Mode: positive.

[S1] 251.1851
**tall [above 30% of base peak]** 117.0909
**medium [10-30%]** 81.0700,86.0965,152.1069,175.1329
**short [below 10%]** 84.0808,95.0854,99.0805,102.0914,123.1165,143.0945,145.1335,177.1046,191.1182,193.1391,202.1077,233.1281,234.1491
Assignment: Small ions: 152.1069 C9H14NO+, 117.0909 C6H13O2+, 102.0914 C5H12NO+, 86.0965 C5H12N+, 84.0808 C5H10N+. It comes off at 2.3 min.

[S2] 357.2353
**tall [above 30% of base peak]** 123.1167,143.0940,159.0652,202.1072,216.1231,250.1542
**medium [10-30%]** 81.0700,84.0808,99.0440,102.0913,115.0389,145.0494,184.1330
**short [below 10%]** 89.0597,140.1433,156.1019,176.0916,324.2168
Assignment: Small ions: 156.1019 C8H14NO2+, 140.1433 C9H18N+, 123.1167 C9H15+, 115.0389 C5H7O3+, 102.0913 C5H12NO+, 99.0440 C5H7O2+, 89.0597 C4H9O2+, 84.0808 C5H10N+, 81.0700 C6H9+. It comes off at 2.5 min.

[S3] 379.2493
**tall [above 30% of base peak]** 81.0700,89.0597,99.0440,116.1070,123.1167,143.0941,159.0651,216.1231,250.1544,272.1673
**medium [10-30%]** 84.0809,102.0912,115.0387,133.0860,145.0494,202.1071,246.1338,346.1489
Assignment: Small ions: 133.0860 C6H13O3+, 123.1167 C9H15+, 116.1070 C6H14NO+, 115.0387 C5H7O3+, 102.0912 C5H12NO+, 99.0440 C5H7O2+, 89.0597 C4H9O2+, 84.0809 C5H10N+, 81.0700 C6H9+. It comes off at 2.5 min.

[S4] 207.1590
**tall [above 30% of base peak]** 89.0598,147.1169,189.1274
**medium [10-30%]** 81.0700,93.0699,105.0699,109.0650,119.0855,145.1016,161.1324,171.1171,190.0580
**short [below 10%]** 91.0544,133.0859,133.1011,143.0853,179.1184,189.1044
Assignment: Composition C10H23O4+; not identified further. Much of the strong signal is not assigned to this ion. It comes off at 2.6 min.

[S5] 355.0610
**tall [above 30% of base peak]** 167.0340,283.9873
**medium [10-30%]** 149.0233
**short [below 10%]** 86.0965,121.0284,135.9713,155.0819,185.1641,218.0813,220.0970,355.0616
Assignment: Tentative formulas, best first: C16H17Cl2N2O3+ (97% of fragment height). It comes off at 2.6 min.

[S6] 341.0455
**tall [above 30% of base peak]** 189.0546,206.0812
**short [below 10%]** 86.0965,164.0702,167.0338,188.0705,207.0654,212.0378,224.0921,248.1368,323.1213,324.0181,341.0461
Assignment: Tentative formulas, best first: C15H15Cl2N2O3+ (87% of fragment height). It comes off at 2.6 min.

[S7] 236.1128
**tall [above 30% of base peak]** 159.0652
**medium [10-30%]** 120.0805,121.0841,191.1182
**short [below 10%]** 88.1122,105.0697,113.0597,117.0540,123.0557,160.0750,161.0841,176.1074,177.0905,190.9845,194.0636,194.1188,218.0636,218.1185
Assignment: [M+NH4]+ of C9H14O6; a weak lead is triacetin, CC(=O)OCC(COC(C)=O)OC(C)=O or something close to it. This scan alone may not settle the call. Estimated probability 0.60. It comes off at 2.7 min.
Candidates for C9H14O6 [M+NH4]+, with the chance of each: triacetin, CC(=O)OCC(COC(C)=O)OC(C)=O (0.43); 1,1-diacetyloxypropan-2-yl acetate, CC(=O)OC(C)C(OC(C)=O)OC(C)=O (0.17); 4,5-diacetyloxypentanoic acid, CC(=O)OCC(CCC(=O)O)OC(C)=O (0.04); 3,3-diacetyloxypropyl acetate, CC(=O)OCCC(OC(C)=O)OC(C)=O (0.03); none of these (0.33)
Fragment ions: 159.0652 = C7H11O4+

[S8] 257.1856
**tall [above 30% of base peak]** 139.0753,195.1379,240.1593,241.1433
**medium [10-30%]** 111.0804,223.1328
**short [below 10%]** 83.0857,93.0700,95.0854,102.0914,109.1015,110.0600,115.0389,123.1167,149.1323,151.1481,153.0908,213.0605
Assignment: C13H25N2O3+; most likely C13H21NO3 as [M+NH4]+. No structure assigned. Estimated probability 0.83. It comes off at 2.8 min.
Fragment ions: 111.0804 = C7H11O+; 139.0753 = C8H11O2+; 151.1481 = C11H19+; 195.1379 = C12H19O2+; 240.1593 = C13H22NO3+

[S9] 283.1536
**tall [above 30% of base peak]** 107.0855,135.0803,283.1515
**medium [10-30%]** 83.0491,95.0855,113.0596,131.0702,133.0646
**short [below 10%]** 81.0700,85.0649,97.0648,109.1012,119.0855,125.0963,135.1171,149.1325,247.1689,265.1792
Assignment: Ion formula probably C15H23O5+. Estimated probability 0.75. It comes off at 3.0 min.
Fragment ions: 81.0700 = C6H9+; 83.0491 = C5H7O+; 85.0649 = C5H9O+; 95.0855 = C7H11+; 97.0648 = C6H9O+; 107.0855 = C8H11+; 109.1012 = C8H13+; 113.0596 = C6H9O2+; 119.0855 = C9H11+; 125.0963 = C8H13O+; 131.0702 = C6H11O3+; 133.0646 = C9H9O+; 135.0803 = C9H11O+; 135.1171 = C10H15+; 149.1325 = C11H17+; 283.1515 = C15H23O5+ precursor

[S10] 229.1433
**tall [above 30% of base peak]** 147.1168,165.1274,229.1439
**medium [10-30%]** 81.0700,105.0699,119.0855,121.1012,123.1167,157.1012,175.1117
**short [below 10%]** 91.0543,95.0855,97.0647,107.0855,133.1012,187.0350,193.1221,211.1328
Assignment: Likely the lipid FA 12:2;O2 (C12H20O4, [M+H]+). Estimated probability 0.75. It comes off at 3.2 min.
Fragment ions: 81.0700 = C6H9+; 91.0543 = C7H7+; 95.0855 = C7H11+; 97.0647 = C6H9O+; 105.0699 = C8H9+; 107.0855 = C8H11+; 119.0855 = C9H11+; 121.1012 = C9H13+; 123.1167 = C9H15+; 133.1012 = C10H13+; 147.1168 = C11H15+; 157.1012 = C12H13+; 165.1274 = C11H17O+; 175.1117 = C12H15O+; 193.1221 = C12H17O2+; 211.1328 = C12H19O3+; 229.1439 = C12H21O4+ precursor

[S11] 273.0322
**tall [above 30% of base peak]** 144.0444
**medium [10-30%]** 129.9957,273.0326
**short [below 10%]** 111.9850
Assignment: [M+H]+ of C13H8N2O3S, probably Indolokine A5, O=C(O)c1csc(C(=O)c2c[nH]c3ccccc23)n1. Class: Indoles and derivatives. Estimated probability 0.73. It comes off at 3.4 min.
Candidates for C13H8N2O3S [M+H]+, with the chance of each: Indolokine A5, O=C(O)c1csc(C(=O)c2c[nH]c3ccccc23)n1 (0.73); 1H-indole-3-carbonyl 1,3-thiazole-4-carboxylate, O=C(OC(=O)c1c[nH]c2ccccc12)c1cscn1 (0.03); none of these (0.24)
Fragment ions: 129.9957 = C4H4NO2S+ from *c1nc(C(=O)O)cs1; 144.0444 = C9H6NO+ from *C(=O)c1c[nH]c2ccccc12; 273.0326 = C13H9N2O3S+ precursor

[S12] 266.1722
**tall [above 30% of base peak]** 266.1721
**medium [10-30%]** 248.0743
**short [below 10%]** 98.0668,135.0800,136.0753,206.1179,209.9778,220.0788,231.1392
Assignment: Composition C13H25NNaO3+; not identified further. This ion alone may not settle the call. It comes off at 3.4 min.

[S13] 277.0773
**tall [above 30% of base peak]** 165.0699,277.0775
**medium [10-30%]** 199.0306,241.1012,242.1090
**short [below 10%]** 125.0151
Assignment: [M+H-H2O]+ of C19H15ClO, probably (2-Chlorophenyl)diphenylmethanol, OC(c1ccccc1)(c1ccccc1)c1ccccc1Cl. Class: Triphenyl compounds. Estimated probability 0.74. It comes off at 3.7 min.
Candidates, with the chance of each: (2-Chlorophenyl)diphenylmethanol, OC(c1ccccc1)(c1ccccc1)c1ccccc1Cl as [M+H-H2O]+ (0.74); 9-(2-chlorophenyl)-9H-fluorene, Clc1ccccc1C1c2ccccc2-c2ccccc21 as [M+H]+ (0.09); none of these (0.17)
Fragment ions: 165.0699 = C13H9+; 199.0306 = C13H8Cl+; 241.1012 = C19H13+; 242.1090 = C19H14+•; 277.0775 = C19H14Cl+ precursor

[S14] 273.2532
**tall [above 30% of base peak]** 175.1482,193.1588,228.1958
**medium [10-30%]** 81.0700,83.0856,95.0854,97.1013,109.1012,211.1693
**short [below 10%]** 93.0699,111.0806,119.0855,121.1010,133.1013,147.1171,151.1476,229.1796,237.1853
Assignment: Losses from the precursor: C2H7N to 228.1958. Small ions: 151.1476 C11H19+, 97.1013 C7H13+, 95.0854 C7H11+, 83.0856 C6H11+. Tentative formulas, best first: C15H33N2O2+ (67% of fragment height). It comes off at 3.8 min.

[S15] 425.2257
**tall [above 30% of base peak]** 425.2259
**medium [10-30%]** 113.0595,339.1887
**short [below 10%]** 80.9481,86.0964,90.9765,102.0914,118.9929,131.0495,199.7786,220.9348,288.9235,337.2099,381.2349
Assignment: C19H34N2NaO7+; most likely C19H34N2O7 as [M+Na]+. No structure assigned. Class: Carboxylic acids and derivatives. This scan alone may not settle the call. Estimated probability 0.81. It comes off at 3.8 min.
Candidates for C19H34N2O7 [M+Na]+, with the chance of each: C=C(C)C(=O)OCCOC(=O)NCC(C)(C)CC(C)CCNC(=O)OCCO (0.09); C=C(C)C(=O)OCCOC(=O)NCCC(C)CC(C)(C)CNC(=O)OCCO (0.07); C=C(C)C(=O)OCCOC(=O)NCC(C)CC(C)(C)CCNC(=O)OCCO (in silico) (0.06); C=C(C)C(=O)OCCOC(=O)NCCC(C)(C)CC(C)CNC(=O)OCCO (in silico) (0.05); none of these (0.73)
Fragment ions: 86.0964 = C5H12N+; 102.0914 = C5H12NO+; 113.0595 = C6H9O2+; 131.0495 = C9H7O+; 337.2099 = C16H30N2NaO4+; 339.1887 = C15H28N2NaO5+; 381.2349 = C18H34N2NaO5+; 425.2259 = C19H34N2NaO7+ precursor

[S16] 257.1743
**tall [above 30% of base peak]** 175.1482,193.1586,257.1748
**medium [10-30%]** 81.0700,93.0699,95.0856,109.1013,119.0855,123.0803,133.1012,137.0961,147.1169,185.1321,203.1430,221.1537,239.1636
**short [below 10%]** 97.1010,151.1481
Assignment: Tentatively the lipid FA 14:2;O2 (C14H24O4, [M+H]+). Estimated probability 0.66. It comes off at 3.9 min.
Fragment ions: 81.0700 = C6H9+; 93.0699 = C7H9+; 95.0856 = C7H11+; 97.1010 = C7H13+; 109.1013 = C8H13+; 119.0855 = C9H11+; 123.0803 = C8H11O+; 133.1012 = C10H13+; 137.0961 = C9H13O+; 147.1169 = C11H15+; 151.1481 = C11H19+; 175.1482 = C13H19+; 185.1321 = C14H17+; 193.1586 = C13H21O+; 203.1430 = C14H19O+; 221.1537 = C14H21O2+; 239.1636 = C14H23O3+; 257.1748 = C14H25O4+ precursor

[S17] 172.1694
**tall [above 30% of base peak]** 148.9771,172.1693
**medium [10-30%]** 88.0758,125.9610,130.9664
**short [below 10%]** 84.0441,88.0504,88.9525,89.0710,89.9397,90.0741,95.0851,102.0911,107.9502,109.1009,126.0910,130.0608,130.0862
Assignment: C10H22NO+; most likely C10H21NO as [M+H]+. No structure assigned. It comes off at 4.1 min.

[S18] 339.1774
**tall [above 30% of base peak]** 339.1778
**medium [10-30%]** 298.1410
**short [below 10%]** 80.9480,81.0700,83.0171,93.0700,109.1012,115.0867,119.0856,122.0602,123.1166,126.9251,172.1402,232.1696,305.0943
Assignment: Ion formula probably C16H28NaO6+. This ion alone may not settle the call. It comes off at 4.1 min.

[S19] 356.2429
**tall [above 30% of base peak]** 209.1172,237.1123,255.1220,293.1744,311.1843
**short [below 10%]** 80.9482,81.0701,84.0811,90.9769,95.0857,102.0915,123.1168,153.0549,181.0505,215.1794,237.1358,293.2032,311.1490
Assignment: C19H34NO5+; most likely C19H30O5 as [M+NH4]+. No structure assigned. Estimated probability 0.87. It comes off at 4.2 min.
Fragment ions: 81.0701 = C6H9+; 123.1168 = C9H15+; 153.0549 = C8H9O3+; 209.1172 = C12H17O3+; 255.1220 = C13H19O5+; 293.1744 = C17H25O4+; 311.1843 = C17H27O5+

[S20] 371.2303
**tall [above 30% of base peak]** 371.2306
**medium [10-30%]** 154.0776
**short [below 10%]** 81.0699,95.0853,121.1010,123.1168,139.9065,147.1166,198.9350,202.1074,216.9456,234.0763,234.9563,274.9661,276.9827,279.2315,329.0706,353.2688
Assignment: Ion formula probably C20H32N2NaO3+. This ion alone may not settle the call. It comes off at 4.2 min.

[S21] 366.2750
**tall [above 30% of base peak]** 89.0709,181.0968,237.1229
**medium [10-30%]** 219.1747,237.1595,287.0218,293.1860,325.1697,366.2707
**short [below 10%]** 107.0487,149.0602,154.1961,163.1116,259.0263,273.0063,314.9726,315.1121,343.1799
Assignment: [M+NH4]+ of C20H32N2O3, probably CCC(=O)NNC(=O)CCc1cc(C(C)(C)C)c(O)c(C(C)(C)C)c1. Estimated probability 0.74. It comes off at 4.2 min.
Candidates for C20H32N2O3 [M+NH4]+, with the chance of each: CCC(=O)NNC(=O)CCc1cc(C(C)(C)C)c(O)c(C(C)(C)C)c1 (0.74); none of these (0.26)
Fragment ions: 89.0709 = C3H9N2O+; 107.0487 = C7H7O+ hydroxybenzyl; 149.0602 = C9H9O2+; 163.1116 = C11H15O+; 181.0968 = C9H13N2O2+; 219.1747 = C15H23O+ from *Cc1cc(C(C)(C)C)c(O)c(C(C)(C)C)c1; 237.1229 = C12H17N2O3+; 237.1595 = C13H21N2O2+; 293.1860 = C16H25N2O3+ from *c1cc(CCC(=O)NNC(=O)CC)cc(C(C)(C)C)c1O; 366.2707 = C20H36N3O3+ precursor

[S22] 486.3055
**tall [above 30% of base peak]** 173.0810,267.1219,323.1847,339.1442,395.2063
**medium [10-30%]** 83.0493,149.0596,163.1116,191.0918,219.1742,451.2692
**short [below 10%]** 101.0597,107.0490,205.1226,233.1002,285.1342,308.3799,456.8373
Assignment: C25H44NO8+; most likely C25H40O8 as [M+NH4]+. No structure assigned. Estimated probability 0.78. It comes off at 4.3 min.
Fragment ions: 83.0493 = C5H7O+; 101.0597 = C5H9O2+; 107.0490 = C7H7O+; 149.0596 = C9H9O2+; 163.1116 = C11H15O+; 173.0810 = C8H13O4+; 191.0918 = C8H15O5+; 219.1742 = C15H23O+; 267.1219 = C14H19O5+; 323.1847 = C18H27O5+; 451.2692 = C25H39O7+

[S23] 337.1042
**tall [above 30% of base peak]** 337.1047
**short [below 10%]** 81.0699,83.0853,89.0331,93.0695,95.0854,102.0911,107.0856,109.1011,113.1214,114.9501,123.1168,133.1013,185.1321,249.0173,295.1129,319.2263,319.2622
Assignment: C18H18NaO5+; most likely C18H18O5 as [M+Na]+. No structure assigned. It comes off at 4.7 min.

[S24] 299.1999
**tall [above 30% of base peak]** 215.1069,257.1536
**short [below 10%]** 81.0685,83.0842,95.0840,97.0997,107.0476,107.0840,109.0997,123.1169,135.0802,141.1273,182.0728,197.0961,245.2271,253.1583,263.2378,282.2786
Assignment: C20H27O2+; most likely C20H26O2 as [M+H]+. No structure assigned. Estimated probability 0.80. It comes off at 4.9 min.
Candidates for C20H26O2 [M+H]+, with the chance of each: Cc1cc(O)c(C(C)C)cc1-c1cc(C(C)C)c(O)cc1C (0.27); Cc1cc(O)c(-c2c(O)cc(C)cc2C(C)C)c(C(C)C)c1 (0.06); Cc1cc(-c2cc(C)cc(C(C)C)c2O)c(O)c(C(C)C)c1 (0.06); Cc1cc(-c2cc(C)c(O)cc2C(C)C)c(C(C)C)cc1O (0.05); Cc1cc(-c2cc(C)c(O)c(C(C)C)c2)cc(C(C)C)c1O (0.04); none of these (0.52)
Fragment ions: 197.0961 = C14H13O+; 215.1069 = C14H15O2+; 257.1536 = C17H21O2+

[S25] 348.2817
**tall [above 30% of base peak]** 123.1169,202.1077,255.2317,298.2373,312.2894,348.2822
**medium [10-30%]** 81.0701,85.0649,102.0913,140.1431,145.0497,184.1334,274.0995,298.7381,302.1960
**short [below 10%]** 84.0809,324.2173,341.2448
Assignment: Small ions: 140.1431 C9H18N+, 123.1169 C9H15+, 102.0913 C5H12NO+, 85.0649 C5H9O+, 84.0809 C5H10N+, 81.0701 C6H9+. It comes off at 4.9 min.

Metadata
Source: Homo sapiens
Mass spectrometer: Q Exactive
Extract: methanol-water (1:1)
Material: tooth powder
Method: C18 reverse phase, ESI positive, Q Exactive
Clinical group: no disease reported
Project: phase2 1000 teeth
